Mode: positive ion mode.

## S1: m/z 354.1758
{"peaks": [[57.0708, 0.11, "C4H9+"], [59.0500, 0.36, "C3H7O+"], [73.0292, 0.58, "C3H5O2+"], [73.0475, 0.12], [87.0447, 0.12, "C4H7O2+"], [88.0223, 0.30], [89.0604, 0.64, "C4H9O2+"], [91.0582, 0.34], [95.0861, 0.14, "C7H11+"], [97.0655, 0.22, "C6H9O+"], [101.0604, 0.16, "C5H9O2+"], [103.0760, 0.13, "C5H11O2+"], [113.0602, 0.45, "C6H9O2+"], [115.0760, 0.11, "C6H11O2+"], [123.0808, 0.15, "C8H11O+"], [131.0343, 1.00, "C5H7O4+"], [131.0706, 0.51, "C6H11O3+"], [133.0863, 0.20, "C6H13O3+"], [186.0918, 0.54, "C12H12NO+"], [285.0105, 0.29], [291.0260, 0.20], [338.0933, 0.29]]}
-> Ion formula probably C14H28NO9+. The call may need more than this one scan. Estimated probability 0.60. tR 7.6 min.

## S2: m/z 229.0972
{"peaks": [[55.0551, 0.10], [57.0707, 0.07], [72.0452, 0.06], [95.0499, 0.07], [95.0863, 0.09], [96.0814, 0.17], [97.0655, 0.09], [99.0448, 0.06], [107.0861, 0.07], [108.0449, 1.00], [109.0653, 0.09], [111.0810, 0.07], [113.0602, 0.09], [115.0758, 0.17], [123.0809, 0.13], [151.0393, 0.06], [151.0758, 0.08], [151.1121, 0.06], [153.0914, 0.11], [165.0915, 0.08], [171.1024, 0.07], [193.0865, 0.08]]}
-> Candidate ion formulas, none certain: C13H13N2O2+ (92% of fragment height). Under C13H13N2O2+: peaks explained: 151.0758 C9H11O2+, 113.0602 C6H9O2+, 109.0653 C7H9O+, 108.0449 C6H6NO+, 99.0448 C5H7O2+, 97.0655 C6H9O+, 95.0499 C6H7O+, 72.0452 C3H6NO+, 55.0551 C4H7+. tR 7.6 min.

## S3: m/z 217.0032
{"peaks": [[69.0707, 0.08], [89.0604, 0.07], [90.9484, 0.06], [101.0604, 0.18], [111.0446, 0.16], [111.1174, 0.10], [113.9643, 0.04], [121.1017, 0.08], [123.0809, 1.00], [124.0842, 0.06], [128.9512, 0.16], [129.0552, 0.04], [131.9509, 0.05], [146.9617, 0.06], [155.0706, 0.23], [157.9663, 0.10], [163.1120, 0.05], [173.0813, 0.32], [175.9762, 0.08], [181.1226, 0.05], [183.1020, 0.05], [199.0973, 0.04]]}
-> Not annotated. tR 7.6 min.

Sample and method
Source given for the study: environmental samples
Material: fracking fluid
Method: amino acid targeted analysis
Project: MetFish: A Metabolomics Platform for Studying Microbial Communities in Chemically Extreme Environments
Tags: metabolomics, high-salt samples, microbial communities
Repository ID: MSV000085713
